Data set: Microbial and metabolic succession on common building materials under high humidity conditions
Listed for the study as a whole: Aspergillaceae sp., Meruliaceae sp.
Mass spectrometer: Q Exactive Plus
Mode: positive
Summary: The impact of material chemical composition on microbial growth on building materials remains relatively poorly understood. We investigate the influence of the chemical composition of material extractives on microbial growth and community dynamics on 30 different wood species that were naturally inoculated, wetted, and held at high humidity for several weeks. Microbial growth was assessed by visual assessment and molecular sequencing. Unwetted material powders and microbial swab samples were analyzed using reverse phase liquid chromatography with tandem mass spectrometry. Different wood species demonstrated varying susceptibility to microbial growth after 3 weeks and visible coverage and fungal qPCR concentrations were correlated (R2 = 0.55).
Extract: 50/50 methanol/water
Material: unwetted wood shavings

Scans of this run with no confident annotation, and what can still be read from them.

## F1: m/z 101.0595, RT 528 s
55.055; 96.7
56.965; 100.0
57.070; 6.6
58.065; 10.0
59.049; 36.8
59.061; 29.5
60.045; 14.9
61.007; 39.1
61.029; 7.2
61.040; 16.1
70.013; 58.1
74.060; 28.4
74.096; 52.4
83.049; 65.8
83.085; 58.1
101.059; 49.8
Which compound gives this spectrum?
Ion C5H9O2+, likely [M+H]+ of C5H8O2; structure open.

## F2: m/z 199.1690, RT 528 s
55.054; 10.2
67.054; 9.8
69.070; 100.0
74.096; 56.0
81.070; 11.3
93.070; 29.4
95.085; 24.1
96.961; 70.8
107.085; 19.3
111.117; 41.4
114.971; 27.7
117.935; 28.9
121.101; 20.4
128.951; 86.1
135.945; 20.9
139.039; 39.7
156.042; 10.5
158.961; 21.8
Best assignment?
Ion C12H23O2+, likely [M+H]+ of C12H22O2; structure open. Some main peaks are unassigned, so the spectrum may be mixed.

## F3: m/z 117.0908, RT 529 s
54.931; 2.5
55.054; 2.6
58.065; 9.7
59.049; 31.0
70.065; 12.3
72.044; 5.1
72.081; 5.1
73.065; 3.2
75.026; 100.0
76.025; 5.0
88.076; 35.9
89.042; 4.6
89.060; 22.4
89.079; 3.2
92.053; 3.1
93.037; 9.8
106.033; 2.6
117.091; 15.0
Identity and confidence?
Losses from the precursor: C2H4 to 89.060. Low-mass fragments fit 89.060 C4H9O2+, 88.076 C4H10NO+, 72.081 C4H10N+, 72.044 C3H6NO+, 70.065 C4H8N+, 59.049 C3H7O+, 58.065 C3H8N+. Often a marker: 89.060 (polyethylene glycol unit); isomers are possible.

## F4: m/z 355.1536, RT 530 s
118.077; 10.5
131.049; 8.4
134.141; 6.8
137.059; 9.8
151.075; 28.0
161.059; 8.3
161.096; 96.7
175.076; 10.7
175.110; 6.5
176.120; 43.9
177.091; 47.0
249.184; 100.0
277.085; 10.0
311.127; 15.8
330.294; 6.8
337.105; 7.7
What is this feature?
Best ion formula, uncertain: C21H23O5+. Confidence 0.51.
Assigned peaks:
  118.077 C9H10+•
  131.049 C9H7O+
  137.059 C8H9O2+
  151.075 C9H11O2+
  161.059 C10H9O2+
  161.096 C11H13O+
  175.076 C11H11O2+
  176.120 C12H16O+•
  177.091 C11H13O2+
  277.085 C18H13O3+ (loss of C3H10O2)
  311.127 C19H19O4+ (loss of C2H4O)

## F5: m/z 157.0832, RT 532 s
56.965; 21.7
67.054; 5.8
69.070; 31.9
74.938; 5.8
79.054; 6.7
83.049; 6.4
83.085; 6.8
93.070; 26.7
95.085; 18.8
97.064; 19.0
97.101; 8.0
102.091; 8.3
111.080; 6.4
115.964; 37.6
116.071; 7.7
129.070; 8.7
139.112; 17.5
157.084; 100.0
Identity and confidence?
Best ion formula, uncertain: C6H14NaO3+. This scan alone may not settle the call.

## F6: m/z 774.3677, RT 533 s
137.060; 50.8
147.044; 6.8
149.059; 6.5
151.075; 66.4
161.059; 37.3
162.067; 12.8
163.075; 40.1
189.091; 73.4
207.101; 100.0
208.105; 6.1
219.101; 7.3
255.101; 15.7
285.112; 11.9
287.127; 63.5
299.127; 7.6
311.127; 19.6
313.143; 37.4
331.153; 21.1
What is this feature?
Tentatively 4,7,9,9'-Tetrahydroxy-3,3'-dimethoxy-8-O-4'-neolignan, COc1cc(C(O)C(CO)Oc2ccc(CCCO)cc2OC)ccc1O (C20H26O7, [2M+NH4]+). Another ion of the same compound would help confirm this. Confidence 0.64.
Assigned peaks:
  137.060 C8H9O2+
  147.044 C9H7O2+
  149.059 C9H9O2+
  151.075 C9H11O2+
  161.059 C10H9O2+
  162.067 C10H10O2+•
  163.075 C10H11O2+
  189.091 C12H13O2+
  207.101 C12H15O3+
  219.101 C13H15O3+
  255.101 C16H15O3+
  285.112 C17H17O4+
  287.127 C17H19O4+
  299.127 C18H19O4+
  311.127 C19H19O4+
  313.143 C19H21O4+
  331.153 C19H23O5+

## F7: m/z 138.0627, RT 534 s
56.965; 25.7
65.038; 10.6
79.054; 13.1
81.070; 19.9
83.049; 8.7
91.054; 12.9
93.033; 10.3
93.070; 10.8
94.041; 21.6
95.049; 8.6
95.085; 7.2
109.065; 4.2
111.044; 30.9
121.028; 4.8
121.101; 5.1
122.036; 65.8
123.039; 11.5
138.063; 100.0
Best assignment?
Best ion formula, uncertain: C8H9O2+. The selected precursor is its M+1 isotope peak. Confidence 0.68.

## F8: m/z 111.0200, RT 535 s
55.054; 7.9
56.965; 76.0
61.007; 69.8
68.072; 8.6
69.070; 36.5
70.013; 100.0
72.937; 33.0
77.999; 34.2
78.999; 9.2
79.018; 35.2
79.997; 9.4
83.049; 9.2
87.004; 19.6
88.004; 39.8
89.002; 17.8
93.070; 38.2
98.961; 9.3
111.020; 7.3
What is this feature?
Not annotated.

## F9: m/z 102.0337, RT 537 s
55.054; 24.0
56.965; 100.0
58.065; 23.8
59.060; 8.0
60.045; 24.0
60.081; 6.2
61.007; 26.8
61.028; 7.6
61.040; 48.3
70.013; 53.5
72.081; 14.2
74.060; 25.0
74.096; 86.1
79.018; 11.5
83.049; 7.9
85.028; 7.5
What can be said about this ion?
No annotation.

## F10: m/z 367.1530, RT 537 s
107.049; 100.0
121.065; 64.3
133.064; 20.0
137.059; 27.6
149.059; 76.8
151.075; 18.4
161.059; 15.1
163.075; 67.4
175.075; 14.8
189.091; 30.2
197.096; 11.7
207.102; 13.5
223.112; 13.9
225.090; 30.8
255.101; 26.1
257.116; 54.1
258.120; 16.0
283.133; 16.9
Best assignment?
Ranked ion formulas (unconfirmed): C22H23O5+ 0.85; C14H27N2O7S+ 0.10. Assuming C22H23O5+: peaks explained: 283.133 C18H19O3+, 257.116 C16H17O3+, 255.101 C16H15O3+, 225.090 C15H13O2+, 223.112 C16H15O+, 207.102 C12H15O3+, 197.096 C14H13O+, 189.091 C12H13O2+, 175.075 C11H11O2+, 163.075 C10H11O2+, 161.059 C10H9O2+, 151.075 C9H11O2+, 149.059 C9H9O2+, 137.059 C8H9O2+, 133.064 C9H9O+, 121.065 C8H9O+, 107.049 C7H7O+.

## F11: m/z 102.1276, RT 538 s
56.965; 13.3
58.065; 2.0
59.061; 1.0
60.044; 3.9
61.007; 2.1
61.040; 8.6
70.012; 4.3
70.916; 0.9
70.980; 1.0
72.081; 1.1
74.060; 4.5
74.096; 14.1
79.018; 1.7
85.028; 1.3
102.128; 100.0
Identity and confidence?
Tentatively Triethylamine, CCN(CC)CC (C6H15N, [M+H]+).

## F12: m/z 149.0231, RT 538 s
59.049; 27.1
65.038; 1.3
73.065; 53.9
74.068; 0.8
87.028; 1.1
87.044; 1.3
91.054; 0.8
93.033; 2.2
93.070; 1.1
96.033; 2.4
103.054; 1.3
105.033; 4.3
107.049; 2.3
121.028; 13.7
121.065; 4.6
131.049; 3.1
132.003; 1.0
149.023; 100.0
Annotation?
The ion is C8H5O3+. This scan alone may not settle the call.

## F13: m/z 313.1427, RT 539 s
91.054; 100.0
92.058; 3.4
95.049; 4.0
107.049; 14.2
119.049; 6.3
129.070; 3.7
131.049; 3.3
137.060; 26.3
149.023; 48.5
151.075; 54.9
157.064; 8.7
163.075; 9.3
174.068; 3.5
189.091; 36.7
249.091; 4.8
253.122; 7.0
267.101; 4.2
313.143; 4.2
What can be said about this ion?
The ion is C19H21O4+. This scan alone may not settle the call. Confidence 0.96.
Assigned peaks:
  91.054 C7H7+
  95.049 C6H7O+
  107.049 C7H7O+
  119.049 C8H7O+
  137.060 C8H9O2+
  149.023 C8H5O3+
  151.075 C9H11O2+
  157.064 C11H9O+
  163.075 C10H11O2+
  189.091 C12H13O2+
  249.091 C17H13O2+ (loss of C2H8O2)
  253.122 C17H17O2+ (loss of C2H4O2)
  267.101 C17H15O3+ (loss of C2H6O)
  313.143 C19H21O4+ (precursor)

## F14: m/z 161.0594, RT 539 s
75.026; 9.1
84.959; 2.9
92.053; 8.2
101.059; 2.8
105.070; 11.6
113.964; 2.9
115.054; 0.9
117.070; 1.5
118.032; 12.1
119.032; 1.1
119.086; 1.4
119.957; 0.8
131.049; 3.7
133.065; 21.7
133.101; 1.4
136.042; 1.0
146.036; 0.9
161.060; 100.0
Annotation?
The ion is C10H9O2+. Possibly formed in the source.

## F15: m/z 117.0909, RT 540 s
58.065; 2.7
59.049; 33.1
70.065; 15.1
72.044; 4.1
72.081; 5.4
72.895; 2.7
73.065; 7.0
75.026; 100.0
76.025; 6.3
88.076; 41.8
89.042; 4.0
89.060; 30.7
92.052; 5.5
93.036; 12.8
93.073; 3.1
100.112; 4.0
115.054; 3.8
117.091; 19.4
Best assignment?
Losses from the precursor: C2H4 to 89.060. Low-mass fragments fit 89.060 C4H9O2+, 88.076 C4H10NO+, 73.065 C4H9O+, 72.081 C4H10N+, 70.065 C4H8N+, 59.049 C3H7O+. Often a marker: 89.060 (polyethylene glycol unit), 70.065 (proline immonium); isomers are possible.

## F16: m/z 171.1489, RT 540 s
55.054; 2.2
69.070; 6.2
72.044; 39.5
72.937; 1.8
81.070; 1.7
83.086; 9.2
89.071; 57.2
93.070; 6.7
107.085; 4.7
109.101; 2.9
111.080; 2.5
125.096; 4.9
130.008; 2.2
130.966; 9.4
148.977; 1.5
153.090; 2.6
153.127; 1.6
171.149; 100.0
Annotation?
Tentatively 3-Cyclohexyl-1,1-dimethylurea, CN(C)C(=O)NC1CCCCC1 or a related isomer (C9H18N2O, [M+H]+). Confidence 0.55.
Chance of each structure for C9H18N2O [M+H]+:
  3-Cyclohexyl-1,1-dimethylurea, CN(C)C(=O)NC1CCCCC1 (0.32)
  none of these (0.68)
Assigned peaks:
  69.070 C5H9+
  72.044 C3H6NO+ (loss of C6H13N)
  83.086 C6H11+ (loss of C3H8N2O)
  89.071 C3H9N2O+ (loss of C6H10)
  93.070 C7H9+ (loss of C2H10N2O)
  107.085 C8H11+ (loss of CH8N2O)
  109.101 C8H13+ (loss of CH6N2O)
  111.080 C7H11O+ (loss of C2H8N2)
  125.096 C8H13O+ (loss of CH6N2)
  171.149 C9H19N2O+ (precursor)

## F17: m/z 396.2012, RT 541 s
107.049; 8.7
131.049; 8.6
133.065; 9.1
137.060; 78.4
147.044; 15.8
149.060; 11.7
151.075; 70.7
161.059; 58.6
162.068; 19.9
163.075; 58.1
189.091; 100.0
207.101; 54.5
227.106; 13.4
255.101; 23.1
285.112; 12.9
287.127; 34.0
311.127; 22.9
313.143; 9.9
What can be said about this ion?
Likely 4,7,9,9'-Tetrahydroxy-3,3'-dimethoxy-8-O-4'-neolignan, COc1cc(C(O)C(CO)Oc2ccc(CCCO)cc2OC)ccc1O (C20H26O7, [M+NH4]+). Confidence 0.72.
Chance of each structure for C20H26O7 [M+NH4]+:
  4,7,9,9'-Tetrahydroxy-3,3'-dimethoxy-8-O-4'-neolignan, COc1cc(C(O)C(CO)Oc2ccc(CCCO)cc2OC)ccc1O (0.72)
  none of these (0.28)
Assigned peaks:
  107.049 C7H7O+ hydroxybenzyl
  131.049 C9H7O+
  133.065 C9H9O+
  137.060 C8H9O2+
  147.044 C9H7O2+
  149.060 C9H9O2+
  151.075 C9H11O2+
  161.059 C10H9O2+
  162.068 C10H10O2+•
  163.075 C10H11O2+
  189.091 C12H13O2+
  207.101 C12H15O3+
  285.112 C17H17O4+
  287.127 C17H19O4+
  311.127 C19H19O4+ (loss of CH11NO3)
  313.143 C19H21O4+ (loss of CH9NO3)

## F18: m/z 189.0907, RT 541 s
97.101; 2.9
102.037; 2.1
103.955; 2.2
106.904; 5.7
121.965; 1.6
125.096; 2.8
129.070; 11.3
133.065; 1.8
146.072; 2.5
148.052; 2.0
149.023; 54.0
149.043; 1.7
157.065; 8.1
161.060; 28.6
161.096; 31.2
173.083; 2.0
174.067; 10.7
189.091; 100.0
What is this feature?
The ion is C12H13O2+. Confidence 1.00.
Assigned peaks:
  129.070 C10H9+ (loss of C2H4O2)
  157.065 C11H9O+ (loss of CH4O)
  161.060 C10H9O2+ (loss of C2H4)
  161.096 C11H13O+ (loss of CO)
  174.067 C11H10O2+•
  189.091 C12H13O2+ (precursor)

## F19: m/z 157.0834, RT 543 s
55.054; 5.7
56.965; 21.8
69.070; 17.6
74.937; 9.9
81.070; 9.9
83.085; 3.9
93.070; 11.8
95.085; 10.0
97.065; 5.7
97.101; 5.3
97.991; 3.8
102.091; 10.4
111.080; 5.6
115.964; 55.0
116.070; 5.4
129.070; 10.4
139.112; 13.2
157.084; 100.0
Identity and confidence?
Best ion formula, uncertain: C6H14NaO3+. This scan alone may not settle the call.

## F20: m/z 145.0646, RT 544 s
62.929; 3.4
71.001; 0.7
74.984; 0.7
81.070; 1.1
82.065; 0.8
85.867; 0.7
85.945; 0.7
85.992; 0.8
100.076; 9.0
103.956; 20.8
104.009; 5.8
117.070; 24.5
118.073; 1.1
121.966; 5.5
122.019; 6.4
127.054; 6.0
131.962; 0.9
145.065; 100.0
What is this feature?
The ion is C10H9O+. Possibly formed in the source.

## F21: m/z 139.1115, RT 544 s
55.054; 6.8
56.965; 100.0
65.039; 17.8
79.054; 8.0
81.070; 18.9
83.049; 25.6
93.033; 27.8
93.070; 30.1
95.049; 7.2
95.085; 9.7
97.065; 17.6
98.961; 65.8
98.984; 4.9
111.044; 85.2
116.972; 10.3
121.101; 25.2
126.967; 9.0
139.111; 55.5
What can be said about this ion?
The ion is C9H15O+. Some main peaks are unassigned, so the spectrum may be mixed.

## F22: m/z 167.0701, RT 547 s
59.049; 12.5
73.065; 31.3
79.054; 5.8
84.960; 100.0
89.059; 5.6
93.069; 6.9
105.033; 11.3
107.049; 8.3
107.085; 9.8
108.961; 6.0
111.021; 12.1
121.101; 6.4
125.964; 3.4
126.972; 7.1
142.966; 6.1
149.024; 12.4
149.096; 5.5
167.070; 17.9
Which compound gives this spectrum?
Ion C9H11O3+, likely [M+H]+ of C9H10O3; structure open. Some main peaks are unassigned, so the spectrum may be mixed.

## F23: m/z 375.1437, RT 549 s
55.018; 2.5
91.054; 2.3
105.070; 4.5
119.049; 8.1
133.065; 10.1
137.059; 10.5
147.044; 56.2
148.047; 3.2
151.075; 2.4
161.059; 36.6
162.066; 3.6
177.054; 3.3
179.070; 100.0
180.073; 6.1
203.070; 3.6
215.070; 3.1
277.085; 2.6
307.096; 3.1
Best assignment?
Ion C20H23O7+, likely [M+H]+ of C20H22O7; structure open. Confidence 0.77.
Chance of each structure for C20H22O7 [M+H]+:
  Erythro-Guaiacylglycerol-beta-coniferyl aldehyde ether, COc1cc(C(O)C(CO)Oc2ccc(C=CC=O)cc2OC)ccc1O (0.21)
  COc1cc(C(O)C(O)COc2ccc(C=CC=O)cc2OC)ccc1O (0.12)
  none of these (0.67)
Assigned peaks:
  105.070 C8H9+
  119.049 C8H7O+
  133.065 C9H9O+
  137.059 C8H9O2+
  147.044 C9H7O2+
  161.059 C10H9O2+
  179.070 C10H11O3+

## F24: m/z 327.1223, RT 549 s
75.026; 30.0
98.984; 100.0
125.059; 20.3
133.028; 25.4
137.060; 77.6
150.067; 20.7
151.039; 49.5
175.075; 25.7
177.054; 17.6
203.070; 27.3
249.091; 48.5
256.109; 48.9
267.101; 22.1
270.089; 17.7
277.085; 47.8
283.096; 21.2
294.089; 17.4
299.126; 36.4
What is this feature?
Ion C19H19O5+, likely [M+H]+ of C19H18O5; structure open. Confidence 0.79.
Assigned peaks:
  125.059 C7H9O2+
  133.028 C8H5O2+
  137.060 C8H9O2+
  150.067 C9H10O2+•
  151.039 C8H7O3+
  175.075 C11H11O2+
  177.054 C10H9O3+
  203.070 C12H11O3+
  249.091 C17H13O2+ (loss of C2H6O3)
  256.109 C16H16O3+•
  267.101 C17H15O3+ (loss of C2H4O2)
  270.089 C16H14O4+•
  277.085 C18H13O3+ (loss of CH6O2)
  283.096 C17H15O4+ (loss of C2H4O)
  294.089 C18H14O4+•
  299.126 C18H19O4+ (loss of CO)

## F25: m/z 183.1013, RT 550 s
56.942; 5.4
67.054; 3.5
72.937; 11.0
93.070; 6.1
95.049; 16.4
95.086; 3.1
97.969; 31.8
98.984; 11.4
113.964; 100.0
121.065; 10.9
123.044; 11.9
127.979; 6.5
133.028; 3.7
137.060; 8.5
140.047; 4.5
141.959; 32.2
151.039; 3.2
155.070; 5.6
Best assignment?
Best ion formula, uncertain: C10H15O3+. Some main peaks are unassigned, so the spectrum may be mixed.
